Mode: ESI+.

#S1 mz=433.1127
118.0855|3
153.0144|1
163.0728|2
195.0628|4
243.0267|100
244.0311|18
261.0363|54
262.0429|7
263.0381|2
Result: No confident match or formula. It comes off at 197 s.

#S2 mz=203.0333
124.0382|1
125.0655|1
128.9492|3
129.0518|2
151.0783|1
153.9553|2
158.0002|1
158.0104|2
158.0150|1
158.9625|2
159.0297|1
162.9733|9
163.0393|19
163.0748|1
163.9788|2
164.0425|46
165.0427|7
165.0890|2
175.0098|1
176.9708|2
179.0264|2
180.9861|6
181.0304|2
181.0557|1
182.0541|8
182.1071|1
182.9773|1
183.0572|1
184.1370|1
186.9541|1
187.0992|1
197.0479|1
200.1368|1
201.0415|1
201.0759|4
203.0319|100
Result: Ion C9H8NaO4+, likely [M+Na]+ of C9H8O4; structure open. It comes off at 201 s.

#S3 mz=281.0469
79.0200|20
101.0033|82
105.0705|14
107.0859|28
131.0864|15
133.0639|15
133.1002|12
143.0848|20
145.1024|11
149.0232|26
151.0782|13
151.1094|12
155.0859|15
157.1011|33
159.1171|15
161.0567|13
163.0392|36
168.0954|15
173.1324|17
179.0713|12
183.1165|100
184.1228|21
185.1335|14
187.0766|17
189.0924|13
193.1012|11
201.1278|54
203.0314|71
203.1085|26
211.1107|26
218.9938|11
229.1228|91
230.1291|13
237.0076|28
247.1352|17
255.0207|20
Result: Probably not a sample metabolite as such: calcium adduct ion, CaC9H18O5Cl+. It comes off at 203 s.

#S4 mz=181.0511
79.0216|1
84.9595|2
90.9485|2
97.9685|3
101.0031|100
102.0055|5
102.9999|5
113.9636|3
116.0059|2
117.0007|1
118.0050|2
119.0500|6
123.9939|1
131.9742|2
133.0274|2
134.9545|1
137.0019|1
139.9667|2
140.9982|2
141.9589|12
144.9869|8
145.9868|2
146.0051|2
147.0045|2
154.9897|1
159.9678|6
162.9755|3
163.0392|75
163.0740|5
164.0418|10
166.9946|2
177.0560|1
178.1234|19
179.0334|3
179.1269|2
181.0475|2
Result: Ion C9H9O4+, likely [M+H]+ of C9H8O4; structure open. It comes off at 205 s.

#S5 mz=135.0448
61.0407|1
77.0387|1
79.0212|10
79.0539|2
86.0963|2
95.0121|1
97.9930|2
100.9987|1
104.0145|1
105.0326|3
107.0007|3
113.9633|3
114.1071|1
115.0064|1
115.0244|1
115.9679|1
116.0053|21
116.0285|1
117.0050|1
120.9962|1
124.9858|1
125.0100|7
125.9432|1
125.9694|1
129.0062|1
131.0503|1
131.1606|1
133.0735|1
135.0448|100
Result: Small ions: 79.0539 C6H7+. It comes off at 214 s.

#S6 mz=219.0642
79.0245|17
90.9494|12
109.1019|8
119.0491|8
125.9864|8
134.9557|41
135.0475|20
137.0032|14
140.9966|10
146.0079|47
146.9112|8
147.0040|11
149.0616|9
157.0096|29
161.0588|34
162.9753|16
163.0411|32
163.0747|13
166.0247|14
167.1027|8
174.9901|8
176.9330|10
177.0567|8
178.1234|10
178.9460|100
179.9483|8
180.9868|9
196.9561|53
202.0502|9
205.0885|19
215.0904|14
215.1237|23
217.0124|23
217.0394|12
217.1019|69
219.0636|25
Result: Small ions: 166.0247 C6H4N3O3+. It comes off at 216 s.

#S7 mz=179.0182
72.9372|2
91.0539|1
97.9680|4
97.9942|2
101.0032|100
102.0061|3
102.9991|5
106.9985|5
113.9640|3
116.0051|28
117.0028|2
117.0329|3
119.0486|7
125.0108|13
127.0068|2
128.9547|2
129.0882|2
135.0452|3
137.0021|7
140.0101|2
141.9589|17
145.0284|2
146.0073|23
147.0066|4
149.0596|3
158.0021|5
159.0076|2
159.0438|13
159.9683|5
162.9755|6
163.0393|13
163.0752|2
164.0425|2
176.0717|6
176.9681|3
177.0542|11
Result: The ion is C4H12NaO2S2+. This scan alone may not settle the call. It comes off at 218 s.

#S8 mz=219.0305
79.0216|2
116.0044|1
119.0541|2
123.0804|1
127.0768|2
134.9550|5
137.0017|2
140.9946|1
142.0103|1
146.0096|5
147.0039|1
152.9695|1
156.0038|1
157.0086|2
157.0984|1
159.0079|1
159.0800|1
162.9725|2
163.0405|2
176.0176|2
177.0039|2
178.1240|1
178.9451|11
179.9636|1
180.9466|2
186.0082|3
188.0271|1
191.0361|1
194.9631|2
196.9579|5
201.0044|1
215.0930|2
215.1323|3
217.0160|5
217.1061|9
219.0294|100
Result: Neutral losses: CO to 191.0361, C2H4O2 to 159.0079. It comes off at 223 s.

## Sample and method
Mass spectrometer: Maxis II HD Bruker q-TOF
Method: filtering window 8 Da
Material: NIH natural products library plate 15
Project: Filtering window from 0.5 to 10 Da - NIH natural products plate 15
